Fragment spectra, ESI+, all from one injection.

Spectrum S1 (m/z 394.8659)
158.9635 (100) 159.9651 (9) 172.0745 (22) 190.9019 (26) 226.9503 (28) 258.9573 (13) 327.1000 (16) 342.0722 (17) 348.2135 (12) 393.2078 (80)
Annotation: Probably not a sample metabolite as such: salt cluster ion, C3H7O8Cl2Na5K+. Estimated probability 0.95. Observed at 9.4 min.

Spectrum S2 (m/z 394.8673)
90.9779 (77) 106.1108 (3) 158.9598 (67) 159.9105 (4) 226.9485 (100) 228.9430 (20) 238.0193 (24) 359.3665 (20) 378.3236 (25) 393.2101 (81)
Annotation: Reads as inorganic or metal-containing ion. Estimated probability 0.80. Observed at 9.4 min.

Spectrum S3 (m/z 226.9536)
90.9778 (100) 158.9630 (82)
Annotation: Probably not a sample metabolite as such: salt cluster ion, C3HO4F3Na3+. This scan alone may not settle the call. Estimated probability 0.95. Observed at 9.4 min.

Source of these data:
Organism: Homo sapiens
MS platform: maXis
Run details: material: facial skin swab; extract: ethanol-water 1:1; clinical group: healthy; method: C18 reverse phase, ESI positive, maXis
Title: Shiseido skin samples
